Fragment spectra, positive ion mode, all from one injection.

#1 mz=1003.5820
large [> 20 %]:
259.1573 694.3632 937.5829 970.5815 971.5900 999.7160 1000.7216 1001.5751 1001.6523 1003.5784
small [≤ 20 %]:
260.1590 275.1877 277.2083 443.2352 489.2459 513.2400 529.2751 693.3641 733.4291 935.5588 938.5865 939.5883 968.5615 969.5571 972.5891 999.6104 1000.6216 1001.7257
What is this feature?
Unassigned. RT 6.5 min.

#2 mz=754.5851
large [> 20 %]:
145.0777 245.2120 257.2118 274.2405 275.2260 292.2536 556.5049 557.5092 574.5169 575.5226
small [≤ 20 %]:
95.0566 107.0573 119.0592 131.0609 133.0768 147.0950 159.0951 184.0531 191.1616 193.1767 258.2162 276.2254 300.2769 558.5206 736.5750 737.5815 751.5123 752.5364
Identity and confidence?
Unassigned. RT 6.9 min.

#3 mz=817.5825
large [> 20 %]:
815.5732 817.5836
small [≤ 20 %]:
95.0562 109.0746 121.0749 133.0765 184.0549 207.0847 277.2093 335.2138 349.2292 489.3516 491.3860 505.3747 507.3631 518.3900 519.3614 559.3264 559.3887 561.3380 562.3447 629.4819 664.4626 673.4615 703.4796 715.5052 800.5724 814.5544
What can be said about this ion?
By mass alone: 133.0765 C8H9N2+. RT 7.4 min.

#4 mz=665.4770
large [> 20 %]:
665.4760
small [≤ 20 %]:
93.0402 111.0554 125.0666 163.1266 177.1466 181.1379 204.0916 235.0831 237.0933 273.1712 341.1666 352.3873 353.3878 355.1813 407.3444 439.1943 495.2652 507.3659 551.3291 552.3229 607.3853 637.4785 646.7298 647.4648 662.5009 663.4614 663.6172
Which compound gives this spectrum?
Precursor loses H2O to 647.4648. By mass alone: 111.0554 C5H7N2O+. RT 7.4 min.

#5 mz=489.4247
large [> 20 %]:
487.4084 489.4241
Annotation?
Formula candidates: C31H57N2S+ (63% of fragment height). RT 7.6 min.

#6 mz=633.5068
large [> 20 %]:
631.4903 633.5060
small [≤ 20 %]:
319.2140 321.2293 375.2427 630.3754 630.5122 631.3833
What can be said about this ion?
Formula candidates: C34H69N2O8+ (64% of fragment height). RT 7.7 min.

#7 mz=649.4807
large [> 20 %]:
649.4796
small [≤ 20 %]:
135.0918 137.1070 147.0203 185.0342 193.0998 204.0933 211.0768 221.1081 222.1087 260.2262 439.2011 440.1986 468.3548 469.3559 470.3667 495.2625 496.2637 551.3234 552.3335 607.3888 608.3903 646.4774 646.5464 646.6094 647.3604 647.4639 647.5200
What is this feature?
By mass alone: 137.1070 C8H13N2+, 135.0918 C8H11N2+. RT 7.7 min.

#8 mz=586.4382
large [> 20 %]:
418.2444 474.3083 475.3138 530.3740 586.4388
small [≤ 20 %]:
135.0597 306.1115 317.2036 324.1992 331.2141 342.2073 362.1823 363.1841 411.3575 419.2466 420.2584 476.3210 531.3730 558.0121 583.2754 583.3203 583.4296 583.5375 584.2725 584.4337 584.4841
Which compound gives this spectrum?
Tentative composition C36H61NO3P+. This scan alone may not settle the call. Some main peaks are unassigned, so the spectrum may be mixed. RT 7.9 min.

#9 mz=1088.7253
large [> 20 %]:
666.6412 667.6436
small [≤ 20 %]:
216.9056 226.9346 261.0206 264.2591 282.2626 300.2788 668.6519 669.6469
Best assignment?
Tentative composition C54H107NO18P+. Class: Sphingolipids. Confidence 0.73. RT 9.3 min.
Peaks: 666.6412: C42H84NO4+

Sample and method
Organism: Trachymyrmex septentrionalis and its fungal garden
Mass spectrometer: impact HD
Study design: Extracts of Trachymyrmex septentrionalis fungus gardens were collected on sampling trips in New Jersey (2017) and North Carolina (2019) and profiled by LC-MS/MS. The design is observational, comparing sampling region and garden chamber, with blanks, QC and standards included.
Latitude and longitude as deposited: 39.71 N, 74.66 W
Chamber: top
Material: fungus garden
Extract: dichloromethane:methanol 2:1
Study: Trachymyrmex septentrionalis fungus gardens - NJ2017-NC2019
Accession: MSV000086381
